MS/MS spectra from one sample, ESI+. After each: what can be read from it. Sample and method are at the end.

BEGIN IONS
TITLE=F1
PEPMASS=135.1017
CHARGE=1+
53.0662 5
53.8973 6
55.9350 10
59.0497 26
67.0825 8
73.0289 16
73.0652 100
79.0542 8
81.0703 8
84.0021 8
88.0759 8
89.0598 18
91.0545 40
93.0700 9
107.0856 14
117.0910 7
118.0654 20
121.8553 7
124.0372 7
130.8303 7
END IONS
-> Mass differences fit C2H6O to 89.0598. Ion formula probably C6H15O3+. May be an in-source fragment. (p = 0.79). Retention 160 s.

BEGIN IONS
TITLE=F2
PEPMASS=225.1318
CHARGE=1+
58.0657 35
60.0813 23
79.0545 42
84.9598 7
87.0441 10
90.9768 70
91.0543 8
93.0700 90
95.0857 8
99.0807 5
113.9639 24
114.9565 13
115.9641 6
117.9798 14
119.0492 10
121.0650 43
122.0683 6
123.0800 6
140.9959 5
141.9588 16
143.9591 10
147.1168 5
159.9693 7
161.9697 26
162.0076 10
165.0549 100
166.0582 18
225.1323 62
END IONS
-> Ion formula probably C12H18NO3+. The selected precursor is its M+1 isotope peak. (p = 0.89). Retention 144 s.

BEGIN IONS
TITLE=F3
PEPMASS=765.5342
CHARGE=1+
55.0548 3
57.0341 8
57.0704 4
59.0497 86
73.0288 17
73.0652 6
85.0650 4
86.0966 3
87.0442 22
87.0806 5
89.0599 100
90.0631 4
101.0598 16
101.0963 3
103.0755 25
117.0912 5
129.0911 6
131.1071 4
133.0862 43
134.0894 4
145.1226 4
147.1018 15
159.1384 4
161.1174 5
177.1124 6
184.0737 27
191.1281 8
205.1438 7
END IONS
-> Fragments with one fitting formula: 89.0599 C4H9O2+, 87.0442 C4H7O2+, 73.0652 C4H9O+, 73.0288 C3H5O2+, 59.0497 C3H7O+, 57.0341 C3H5O+. Retention 388 s.

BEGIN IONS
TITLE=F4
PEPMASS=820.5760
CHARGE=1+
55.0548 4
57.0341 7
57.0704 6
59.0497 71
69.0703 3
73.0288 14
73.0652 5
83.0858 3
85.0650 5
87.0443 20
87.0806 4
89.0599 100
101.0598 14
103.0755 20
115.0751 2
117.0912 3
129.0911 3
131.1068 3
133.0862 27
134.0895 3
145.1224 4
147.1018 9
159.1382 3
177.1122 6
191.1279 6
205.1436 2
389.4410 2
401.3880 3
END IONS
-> Fragments with one fitting formula: 89.0599 C4H9O2+, 87.0443 C4H7O2+, 73.0652 C4H9O+, 73.0288 C3H5O2+, 59.0497 C3H7O+, 57.0704 C4H9+, 57.0341 C3H5O+. Retention 412 s.

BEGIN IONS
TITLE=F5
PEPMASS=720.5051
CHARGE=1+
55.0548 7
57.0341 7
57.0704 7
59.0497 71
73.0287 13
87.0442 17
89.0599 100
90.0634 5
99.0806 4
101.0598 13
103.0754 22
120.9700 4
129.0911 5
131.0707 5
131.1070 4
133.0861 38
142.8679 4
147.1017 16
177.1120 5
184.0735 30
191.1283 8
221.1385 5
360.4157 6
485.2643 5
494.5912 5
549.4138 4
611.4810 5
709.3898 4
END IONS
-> Tentative formulas, best first: C41H70NO9+ (91% of fragment height). The first would be C41H69NO9 as [M+H]+. If C41H70NO9+: main product ions: 147.1017 C7H15O3+, 103.0754 C5H11O2+, 87.0442 C4H7O2+, 59.0497 C3H7O+. Retention 356 s.

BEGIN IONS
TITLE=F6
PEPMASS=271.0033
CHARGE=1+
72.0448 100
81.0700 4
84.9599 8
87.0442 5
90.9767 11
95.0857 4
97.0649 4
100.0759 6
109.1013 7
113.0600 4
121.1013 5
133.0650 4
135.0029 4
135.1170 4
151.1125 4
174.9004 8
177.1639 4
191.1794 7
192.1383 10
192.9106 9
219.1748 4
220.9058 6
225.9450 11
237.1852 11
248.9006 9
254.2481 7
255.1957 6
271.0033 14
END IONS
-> Mass differences fit C2H7N to 225.9450. C10H11N2OS3+; most likely C10H10N2OS3 as [M+H]+. No structure assigned. Class: Benzothiazoles. (p = 0.88). Retention 262 s.
Structure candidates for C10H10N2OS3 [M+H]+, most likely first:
  CN(C)C(=O)SSc1nc2ccccc2s1 (in silico) 20%
  none of these 80%

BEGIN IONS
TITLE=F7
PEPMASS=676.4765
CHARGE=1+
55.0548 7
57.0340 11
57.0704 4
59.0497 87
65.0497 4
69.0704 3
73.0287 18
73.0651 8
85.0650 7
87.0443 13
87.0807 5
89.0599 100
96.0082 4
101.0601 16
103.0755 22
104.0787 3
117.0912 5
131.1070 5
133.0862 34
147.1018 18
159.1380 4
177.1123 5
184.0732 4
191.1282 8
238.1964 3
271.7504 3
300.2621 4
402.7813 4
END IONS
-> Fragments with one fitting formula: 101.0601 C5H9O2+, 89.0599 C4H9O2+, 87.0443 C4H7O2+, 73.0651 C4H9O+, 73.0287 C3H5O2+, 59.0497 C3H7O+, 57.0340 C3H5O+, 55.0548 C4H7+. Tentative formulas, best first: C39H66NO8+ (100% of fragment height). Retention 409 s.

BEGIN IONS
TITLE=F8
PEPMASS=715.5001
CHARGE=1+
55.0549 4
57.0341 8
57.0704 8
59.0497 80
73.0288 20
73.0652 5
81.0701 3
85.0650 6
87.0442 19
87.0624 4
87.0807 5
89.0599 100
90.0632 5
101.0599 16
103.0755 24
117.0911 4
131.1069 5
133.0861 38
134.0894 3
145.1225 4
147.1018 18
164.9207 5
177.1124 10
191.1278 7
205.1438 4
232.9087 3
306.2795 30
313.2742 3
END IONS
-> Fragments with one fitting formula: 89.0599 C4H9O2+, 87.0442 C4H7O2+, 73.0288 C3H5O2+, 59.0497 C3H7O+, 57.0704 C4H9+, 57.0341 C3H5O+. Tentative formulas, best first: C39H71O11+ (88% of fragment height). Retention 371 s.

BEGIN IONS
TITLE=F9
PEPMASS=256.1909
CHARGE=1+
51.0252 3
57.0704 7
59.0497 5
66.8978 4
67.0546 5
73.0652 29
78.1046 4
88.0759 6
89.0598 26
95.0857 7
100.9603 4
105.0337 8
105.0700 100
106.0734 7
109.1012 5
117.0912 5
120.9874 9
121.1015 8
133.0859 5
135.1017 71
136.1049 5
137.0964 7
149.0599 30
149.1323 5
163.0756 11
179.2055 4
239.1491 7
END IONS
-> C14H26NO3+; most likely C14H22O3 as [M+NH4]+. No structure assigned. Class: Benzene and substituted derivatives. (p = 0.85). Retention 258 s.
Structure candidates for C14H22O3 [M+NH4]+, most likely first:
  CCOCCOCCOC(C)c1ccccc1 (in silico) 15%
  none of these 85%

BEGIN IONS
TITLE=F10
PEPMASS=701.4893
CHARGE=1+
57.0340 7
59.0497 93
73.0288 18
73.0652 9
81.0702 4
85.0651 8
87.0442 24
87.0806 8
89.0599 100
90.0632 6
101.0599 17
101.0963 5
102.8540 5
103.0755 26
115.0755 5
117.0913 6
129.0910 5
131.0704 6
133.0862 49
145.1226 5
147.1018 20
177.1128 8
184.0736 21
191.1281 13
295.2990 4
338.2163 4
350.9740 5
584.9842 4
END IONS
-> Fragments with one fitting formula: 117.0913 C6H13O2+, 89.0599 C4H9O2+, 87.0442 C4H7O2+, 85.0651 C5H9O+, 73.0652 C4H9O+, 73.0288 C3H5O2+, 59.0497 C3H7O+, 57.0340 C3H5O+. Tentative formulas, best first: C37H70N2O8P+ (94% of fragment height). Retention 363 s.

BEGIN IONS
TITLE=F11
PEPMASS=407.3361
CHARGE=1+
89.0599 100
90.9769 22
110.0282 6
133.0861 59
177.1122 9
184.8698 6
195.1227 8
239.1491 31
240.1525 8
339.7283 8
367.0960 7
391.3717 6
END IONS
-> Fragment formulas: 239.1491 C10H23O6+, 195.1227 C8H19O5+. [M+H]+ of C22H46O6; a weak lead is Laureth-5, CCCCCCCCCCCCOCCOCCOCCOCCOCCO or something close to it. Class: Organooxygen compounds. (p = 0.70). Retention 350 s.
Structure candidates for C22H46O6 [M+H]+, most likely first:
  Laureth-5, CCCCCCCCCCCCOCCOCCOCCOCCOCCO 70%
  CCCCCCCCC(C)CCOCCOCCOCCOCCOCCO 4%
  CCCCCCC(C)CCCCOCCOCCOCCOCCOCCO 3%
  none of these 23%

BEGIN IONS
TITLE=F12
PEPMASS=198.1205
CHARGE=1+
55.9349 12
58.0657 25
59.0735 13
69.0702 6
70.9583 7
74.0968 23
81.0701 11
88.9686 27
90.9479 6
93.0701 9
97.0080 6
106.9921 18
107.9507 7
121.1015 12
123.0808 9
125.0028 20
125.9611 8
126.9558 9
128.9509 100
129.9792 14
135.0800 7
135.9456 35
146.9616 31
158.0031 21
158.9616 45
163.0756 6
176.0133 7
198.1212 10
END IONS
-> Fragments with one fitting formula: 121.1015 C9H13+, 74.0968 C4H12N+, 69.0702 C5H9+, 58.0657 C3H8N+. Retention 125 s.

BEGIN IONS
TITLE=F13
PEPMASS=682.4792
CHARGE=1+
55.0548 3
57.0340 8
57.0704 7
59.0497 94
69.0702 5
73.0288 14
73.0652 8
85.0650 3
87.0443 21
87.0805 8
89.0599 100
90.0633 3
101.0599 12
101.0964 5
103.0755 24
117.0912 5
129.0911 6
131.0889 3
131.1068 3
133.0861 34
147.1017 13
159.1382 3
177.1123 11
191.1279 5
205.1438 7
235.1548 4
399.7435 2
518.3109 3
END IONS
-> Fragments with one fitting formula: 89.0599 C4H9O2+, 87.0443 C4H7O2+, 73.0652 C4H9O+, 73.0288 C3H5O2+, 59.0497 C3H7O+, 57.0704 C4H9+, 57.0340 C3H5O+. Retention 402 s.

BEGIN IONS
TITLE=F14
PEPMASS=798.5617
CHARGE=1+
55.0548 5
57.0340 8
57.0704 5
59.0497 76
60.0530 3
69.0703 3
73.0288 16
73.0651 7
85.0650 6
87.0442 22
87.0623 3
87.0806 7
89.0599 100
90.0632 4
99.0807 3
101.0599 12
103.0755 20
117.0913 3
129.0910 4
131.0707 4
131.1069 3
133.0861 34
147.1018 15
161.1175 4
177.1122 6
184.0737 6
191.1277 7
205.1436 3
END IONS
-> Fragments with one fitting formula: 89.0599 C4H9O2+, 87.0442 C4H7O2+, 73.0651 C4H9O+, 73.0288 C3H5O2+, 59.0497 C3H7O+, 57.0704 C4H9+, 57.0340 C3H5O+. Retention 399 s.

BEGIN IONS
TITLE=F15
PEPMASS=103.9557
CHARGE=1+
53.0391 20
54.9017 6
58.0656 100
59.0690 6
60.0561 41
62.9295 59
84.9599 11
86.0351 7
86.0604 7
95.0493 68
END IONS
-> No confident match or formula. Retention 209 s.

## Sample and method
Acquired on: Q Exactive
Method: C18 positive mode DDA Q Exactive
Run type: blank
Study: Maternal Infant Mouse Antibiotics
Tags: antibiotics, milk
